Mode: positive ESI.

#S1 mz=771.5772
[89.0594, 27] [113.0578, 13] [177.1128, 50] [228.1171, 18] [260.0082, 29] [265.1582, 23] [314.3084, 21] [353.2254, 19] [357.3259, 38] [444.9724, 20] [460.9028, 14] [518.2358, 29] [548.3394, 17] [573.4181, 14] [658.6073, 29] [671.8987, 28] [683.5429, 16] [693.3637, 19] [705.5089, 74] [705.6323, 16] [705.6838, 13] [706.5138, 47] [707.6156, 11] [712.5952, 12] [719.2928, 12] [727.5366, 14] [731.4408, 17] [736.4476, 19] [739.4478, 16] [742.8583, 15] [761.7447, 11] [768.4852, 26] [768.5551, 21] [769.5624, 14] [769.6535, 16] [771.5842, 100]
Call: Low-mass fragments fit 89.0594 C4H9O2+. Eluted at 7.9 min.

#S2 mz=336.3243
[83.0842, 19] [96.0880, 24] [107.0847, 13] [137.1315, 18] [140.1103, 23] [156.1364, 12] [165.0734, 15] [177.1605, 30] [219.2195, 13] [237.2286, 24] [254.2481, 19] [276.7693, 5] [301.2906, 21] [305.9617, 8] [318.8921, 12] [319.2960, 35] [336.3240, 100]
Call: Losses from the precursor: NH3 to 319.2960. Low-mass fragments fit 83.0842 C6H11+. Eluted at 8.0 min.

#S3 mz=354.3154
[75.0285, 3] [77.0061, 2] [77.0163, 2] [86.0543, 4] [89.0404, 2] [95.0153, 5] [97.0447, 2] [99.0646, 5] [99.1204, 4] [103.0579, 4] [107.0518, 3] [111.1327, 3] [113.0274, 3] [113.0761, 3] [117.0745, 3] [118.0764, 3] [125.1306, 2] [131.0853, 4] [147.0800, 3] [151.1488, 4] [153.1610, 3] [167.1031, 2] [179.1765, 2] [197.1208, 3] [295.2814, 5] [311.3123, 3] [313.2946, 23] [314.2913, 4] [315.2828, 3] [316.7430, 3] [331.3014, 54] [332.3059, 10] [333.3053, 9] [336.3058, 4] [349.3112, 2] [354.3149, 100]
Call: Low-mass fragments fit 151.1488 C11H19+, 99.0646 C3H7N4+. Eluted at 8.1 min.

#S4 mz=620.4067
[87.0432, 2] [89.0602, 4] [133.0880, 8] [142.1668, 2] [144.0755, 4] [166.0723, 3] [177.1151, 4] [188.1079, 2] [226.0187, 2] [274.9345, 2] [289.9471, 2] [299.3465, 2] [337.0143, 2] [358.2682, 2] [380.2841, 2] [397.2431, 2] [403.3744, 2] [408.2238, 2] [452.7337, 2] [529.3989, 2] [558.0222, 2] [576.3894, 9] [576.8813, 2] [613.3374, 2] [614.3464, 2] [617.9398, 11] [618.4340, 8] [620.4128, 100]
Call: Low-mass fragments fit 89.0602 C4H9O2+, 87.0432 C4H7O2+. Eluted at 8.3 min.

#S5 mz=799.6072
[89.0588, 6] [C4H9O2+] [111.1153, 1] [C8H15+] [113.1330, 2] [C8H17+] [117.0899, 4] [C6H13O2+] [131.0770, 1] [133.0862, 16] [C6H13O3+] [134.0912, 3] [135.0995, 2] [C6H15O3+] [175.0983, 2] [C8H15O4+] [177.1105, 12] [C8H17O4+] [205.1388, 2] [221.1409, 5] [223.1550, 3] [C10H23O5+] [253.2841, 2] [265.1425, 2] [C15H21O4+] [265.1628, 2] [C12H25O6+] [267.1824, 2] [C12H27O6+] [297.3122, 2] [C20H41O+] [309.1921, 7] [C14H29O7+] [327.1977, 2] [341.3477, 3] [342.3507, 4] [353.2128, 5] [371.2263, 2] [C16H35O9+] [385.3657, 4] [C24H49O3+] [386.3672, 3] [398.2473, 1] [429.3967, 3] [C26H53O4+] [441.2692, 5] [C20H41O10+] [503.3184, 3] [535.4692, 2] [547.3352, 5] [C24H51O13+] [548.3378, 1] [582.7859, 1] [711.5528, 1] [C38H79O11+] [799.6133, 100] [C42H87O13+ (precursor)]
Call: Tentative composition C42H87O13+. Eluted at 8.4 min.
Possible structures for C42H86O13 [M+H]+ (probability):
CCCCCCCCCCCCCCCCCCOCCOCCOCCOCCOCCOCCOCCOCCOCCOCCOCCOCCO, p=0.38
other, p=0.62

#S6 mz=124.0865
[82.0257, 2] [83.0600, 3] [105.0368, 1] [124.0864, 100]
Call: Tentative composition C6H10N3+. Eluted at 8.5 min.

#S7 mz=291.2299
[77.0387, 18] [C6H5+] [79.0555, 16] [C6H7+] [99.1152, 13] [C7H15+] [123.0440, 100] [C7H7O2+] [124.0358, 3] [205.1372, 10] [216.1036, 9] [253.1082, 10] [269.2656, 4] [286.8562, 10] [289.1295, 7]
Call: Tentatively alkyl (c12-15) benzoate, CCCCCCCCCCCCOC(=O)c1ccccc1 or a related isomer (C19H30O2, [M+H]+). Eluted at 8.5 min.
Possible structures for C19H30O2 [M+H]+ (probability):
alkyl (c12-15) benzoate, CCCCCCCCCCCCOC(=O)c1ccccc1, p=0.66
other, p=0.34

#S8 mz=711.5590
[89.0596, 20] [113.1289, 2] [117.0889, 5] [127.1476, 2] [C9H19+] [130.0831, 4] [131.0684, 3] [C6H11O3+] [133.0865, 23] [156.1950, 3] [161.1163, 2] [C8H17O3+] [175.0916, 2] [175.1255, 2] [177.1135, 23] [215.1681, 2] [221.1381, 6] [265.1613, 5] [327.1989, 3] [328.2030, 2] [341.3428, 8] [C22H45O2+] [342.3397, 4] [353.2148, 5] [354.2285, 2] [385.3714, 7] [C24H49O3+] [386.3827, 2] [397.2599, 2] [427.0284, 2] [429.3842, 2] [459.2755, 6] [C20H43O11+] [460.2913, 4] [517.1854, 2] [517.4633, 3] [579.4889, 3] [C32H67O8+] [667.5308, 3] [C36H75O10+] [699.6976, 2] [708.4658, 2] [708.5534, 4] [711.5597, 100] [C38H79O11+ (precursor)]
Call: C38H79O11+; most likely C38H78O11 as [M+H]+. No structure assigned. Class: Organooxygen compounds. Eluted at 8.5 min.
Possible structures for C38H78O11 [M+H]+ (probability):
CCCCCCCCCCCCCCCCCCOCCOCCOCCOCCOCCOCCOCCOCCOCCOCCO, p=0.44
other, p=0.56

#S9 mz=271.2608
[103.0750, 3] [131.1072, 2] [173.1500, 3] [229.2147, 100] [C14H29O2+] [230.2183, 19] [247.2270, 7] [248.2296, 3]
Call: C17H35O2+; most likely C17H34O2 as [M+H]+. No structure assigned. Class: Fatty Acyls. Eluted at 8.5 min.
Possible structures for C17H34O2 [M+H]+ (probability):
Isopropyl myristate, CCCCCCCCCCCCCC(=O)OC(C)C, p=0.30
Propyl tetradecanoate, CCCCCCCCCCCCCC(=O)OCCC, p=0.14
Ethyl pentadecanoate, CCCCCCCCCCCCCCC(=O)OCC, p=0.04
other, p=0.52

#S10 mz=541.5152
[173.1575, 6] [191.1850, 7] [191.8994, 5] [211.2044, 6] [C14H27O+] [229.1796, 3] [229.2152, 100] [C14H29O2+] [230.2166, 21] [247.2290, 17] [C14H31O3+] [262.0374, 5] [270.2465, 7] [271.2744, 8] [282.0658, 6] [285.2951, 5] [351.7040, 3] [356.0807, 4] [373.2574, 5] [400.3064, 4] [464.4173, 4] [479.2704, 4] [499.3910, 25] [500.3356, 3] [500.3864, 7] [501.3976, 4] [538.5626, 4] [538.6046, 4] [538.6663, 5] [539.4029, 3] [539.6202, 2]
Call: Tentative composition C34H69O4+. This ion alone may not settle the call. Eluted at 8.5 min.

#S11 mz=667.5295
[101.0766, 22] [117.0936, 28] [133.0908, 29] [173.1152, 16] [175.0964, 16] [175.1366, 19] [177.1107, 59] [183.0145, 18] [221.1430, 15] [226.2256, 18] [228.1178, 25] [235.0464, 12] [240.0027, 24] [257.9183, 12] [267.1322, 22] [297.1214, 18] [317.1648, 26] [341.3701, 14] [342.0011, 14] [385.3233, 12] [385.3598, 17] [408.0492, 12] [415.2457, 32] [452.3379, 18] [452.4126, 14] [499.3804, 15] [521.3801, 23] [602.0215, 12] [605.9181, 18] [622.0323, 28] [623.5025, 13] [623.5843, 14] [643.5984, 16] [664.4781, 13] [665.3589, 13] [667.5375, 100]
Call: Tentative composition C36H75O10+. This scan alone may not settle the call. Some main peaks are unassigned, so the spectrum may be mixed. Eluted at 8.5 min.

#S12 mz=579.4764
[89.0577, 15] [90.0553, 6] [127.1478, 6] [C9H19+] [133.0851, 34] [134.0890, 9] [155.1806, 4] [C11H23+] [177.1127, 24] [178.1215, 5] [201.1080, 5] [221.1440, 4] [222.1115, 5] [239.1482, 6] [C10H23O6+] [251.2677, 5] [253.2813, 4] [283.1815, 6] [294.2372, 4] [297.3041, 3] [298.3415, 8] [310.3315, 4] [327.2014, 32] [C14H31O8+] [327.2874, 4] [327.3765, 7] [328.1973, 7] [333.2204, 4] [341.3402, 12] [C22H45O2+] [342.3396, 5] [385.3724, 5] [401.2025, 3] [429.4184, 5] [451.3338, 8] [491.4289, 4] [C28H59O6+] [492.3743, 6] [517.3915, 4] [535.4597, 13] [C30H63O7+] [536.4708, 7] [579.4813, 100] [C32H67O8+ (precursor)]
Call: C32H67O8+; most likely C32H66O8 as [M+H]+. No structure assigned. Class: Organooxygen compounds. This scan alone may not settle the call. Eluted at 8.6 min.
Possible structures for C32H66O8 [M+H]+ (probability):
CCCCCCCCCCCCCCCCCCOCCOCCOCCOCCOCCOCCOCCO, p=0.33
other, p=0.67

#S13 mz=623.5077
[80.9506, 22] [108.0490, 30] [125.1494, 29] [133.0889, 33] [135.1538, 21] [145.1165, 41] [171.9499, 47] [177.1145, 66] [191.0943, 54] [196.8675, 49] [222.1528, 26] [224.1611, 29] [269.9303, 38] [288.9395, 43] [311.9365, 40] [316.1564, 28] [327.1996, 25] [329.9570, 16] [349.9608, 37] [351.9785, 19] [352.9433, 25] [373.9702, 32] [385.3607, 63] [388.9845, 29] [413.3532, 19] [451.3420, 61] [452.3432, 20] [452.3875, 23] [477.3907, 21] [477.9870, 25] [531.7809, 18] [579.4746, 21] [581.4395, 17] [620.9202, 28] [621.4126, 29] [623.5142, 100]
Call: Tentative composition C34H71O9+. This scan alone may not settle the call. Some main peaks are unassigned, so the spectrum may be mixed. Eluted at 8.6 min.

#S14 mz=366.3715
[82.9880, 2] [97.1098, 2] [102.0923, 1] [C5H12NO+] [111.0815, 3] [C7H11O+] [111.1204, 1] [115.0951, 1] [121.0977, 2] [123.1113, 2] [125.0954, 3] [C8H13O+] [137.1300, 2] [139.1115, 2] [C9H15O+] [149.1402, 1] [165.1631, 2] [C12H21+] [174.0177, 1] [184.1636, 3] [192.1784, 1] [195.1712, 1] [198.1813, 1] [205.2002, 2] [228.1231, 3] [240.2336, 5] [C15H30NO+] [255.2506, 2] [256.2641, 2] [C16H34NO+] [268.2405, 1] [282.2859, 3] [297.2980, 1] [310.3151, 2] [311.1973, 2] [323.1393, 1] [331.3391, 2] [C24H43+] [332.3378, 2] [349.3134, 3] [349.3472, 19] [C24H45O+] [350.3175, 1] [350.3592, 8] [366.3736, 100] [C24H48NO+ (precursor)]
Call: A weak lead: FA 24:1 amide, C24H47NO, [M+H]+. Eluted at 8.9 min.

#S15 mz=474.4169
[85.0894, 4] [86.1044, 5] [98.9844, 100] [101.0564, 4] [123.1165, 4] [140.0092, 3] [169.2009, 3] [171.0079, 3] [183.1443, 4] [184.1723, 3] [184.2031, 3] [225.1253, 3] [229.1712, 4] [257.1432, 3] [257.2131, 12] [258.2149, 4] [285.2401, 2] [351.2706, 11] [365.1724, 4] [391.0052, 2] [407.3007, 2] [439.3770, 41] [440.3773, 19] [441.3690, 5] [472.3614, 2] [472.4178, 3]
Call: Tentative composition C27H56NO5+. Some main peaks are unassigned, so the spectrum may be mixed. Eluted at 9.0 min.

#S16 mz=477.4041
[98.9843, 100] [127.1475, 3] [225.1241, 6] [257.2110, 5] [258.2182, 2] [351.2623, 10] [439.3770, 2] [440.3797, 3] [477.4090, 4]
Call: Candidate ion formulas, none certain: C27H58O4P+, score 0.64; C32H54NaO+, score 0.14. Top candidate: [M+H]+ of C27H57O4P. Assuming C27H58O4P+: fragment formulas: 351.2623 C18H40O4P+, 225.1241 C9H22O4P+, 98.9843 H4O4P+. Eluted at 9.0 min.

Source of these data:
Instrument: maXis
Preparation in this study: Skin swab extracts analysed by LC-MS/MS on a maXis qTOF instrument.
Sample metadata: run type: standard; material: Jergens body product (lotion)
Title: skin swabs
MassIVE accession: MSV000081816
